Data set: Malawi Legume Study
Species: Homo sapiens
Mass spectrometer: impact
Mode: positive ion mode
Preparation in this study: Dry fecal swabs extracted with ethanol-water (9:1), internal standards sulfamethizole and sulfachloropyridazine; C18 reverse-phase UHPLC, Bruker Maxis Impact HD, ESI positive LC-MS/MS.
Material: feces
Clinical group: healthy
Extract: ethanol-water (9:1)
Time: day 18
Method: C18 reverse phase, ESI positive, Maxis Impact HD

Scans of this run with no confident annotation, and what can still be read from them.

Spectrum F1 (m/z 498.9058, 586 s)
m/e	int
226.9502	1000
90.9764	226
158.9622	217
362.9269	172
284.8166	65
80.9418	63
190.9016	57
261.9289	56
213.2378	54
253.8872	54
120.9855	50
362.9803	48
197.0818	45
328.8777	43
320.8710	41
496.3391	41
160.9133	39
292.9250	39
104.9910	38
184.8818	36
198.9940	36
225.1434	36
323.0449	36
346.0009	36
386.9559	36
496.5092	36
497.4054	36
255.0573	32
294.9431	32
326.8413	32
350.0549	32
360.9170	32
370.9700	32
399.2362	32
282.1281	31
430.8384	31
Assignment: Likely inorganic or metal-containing ion. Confidence 0.80.

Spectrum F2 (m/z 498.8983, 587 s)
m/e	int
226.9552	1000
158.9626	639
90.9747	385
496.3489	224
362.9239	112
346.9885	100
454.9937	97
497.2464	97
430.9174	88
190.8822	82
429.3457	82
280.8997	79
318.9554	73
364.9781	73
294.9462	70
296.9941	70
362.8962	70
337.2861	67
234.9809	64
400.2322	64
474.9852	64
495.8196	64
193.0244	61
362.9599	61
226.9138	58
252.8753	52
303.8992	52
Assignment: Likely inorganic or metal-containing ion. Confidence 0.80.

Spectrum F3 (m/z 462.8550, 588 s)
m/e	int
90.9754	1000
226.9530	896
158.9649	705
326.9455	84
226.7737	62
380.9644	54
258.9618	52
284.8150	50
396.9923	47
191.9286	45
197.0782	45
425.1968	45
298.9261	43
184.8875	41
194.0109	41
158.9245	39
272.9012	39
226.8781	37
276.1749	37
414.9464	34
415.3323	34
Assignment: Likely inorganic or metal-containing ion. This scan alone may not settle the call. Confidence 0.72.

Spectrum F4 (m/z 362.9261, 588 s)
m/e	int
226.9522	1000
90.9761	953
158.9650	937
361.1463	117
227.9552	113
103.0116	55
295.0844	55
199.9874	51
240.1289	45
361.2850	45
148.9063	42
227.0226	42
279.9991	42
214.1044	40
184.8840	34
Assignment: Likely inorganic or metal-containing ion. Confidence 0.80.

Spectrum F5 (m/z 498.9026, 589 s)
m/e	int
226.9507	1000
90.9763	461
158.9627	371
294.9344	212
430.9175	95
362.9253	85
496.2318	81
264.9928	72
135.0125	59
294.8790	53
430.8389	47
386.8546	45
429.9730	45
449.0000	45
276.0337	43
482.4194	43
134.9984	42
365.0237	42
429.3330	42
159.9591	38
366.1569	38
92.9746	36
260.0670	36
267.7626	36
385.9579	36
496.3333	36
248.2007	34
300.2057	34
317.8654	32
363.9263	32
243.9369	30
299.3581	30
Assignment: Likely inorganic or metal-containing ion. Confidence 0.80.

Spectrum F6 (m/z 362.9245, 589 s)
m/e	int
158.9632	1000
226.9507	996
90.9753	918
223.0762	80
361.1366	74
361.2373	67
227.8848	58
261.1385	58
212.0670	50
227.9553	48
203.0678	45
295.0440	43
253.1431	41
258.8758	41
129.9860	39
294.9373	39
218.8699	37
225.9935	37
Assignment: Likely inorganic or metal-containing ion. Confidence 0.80.

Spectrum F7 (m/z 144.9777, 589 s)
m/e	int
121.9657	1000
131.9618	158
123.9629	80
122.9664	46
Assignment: Likely inorganic or metal-containing ion. Confidence 0.80.

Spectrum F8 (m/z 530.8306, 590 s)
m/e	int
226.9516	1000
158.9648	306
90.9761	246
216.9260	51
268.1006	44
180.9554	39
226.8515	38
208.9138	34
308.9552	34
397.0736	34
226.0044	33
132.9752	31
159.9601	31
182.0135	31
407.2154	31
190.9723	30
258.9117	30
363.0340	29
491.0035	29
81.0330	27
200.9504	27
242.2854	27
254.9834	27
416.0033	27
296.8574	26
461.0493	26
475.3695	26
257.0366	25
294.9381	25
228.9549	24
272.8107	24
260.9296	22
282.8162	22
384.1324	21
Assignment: Likely inorganic or metal-containing ion. Confidence 0.80.
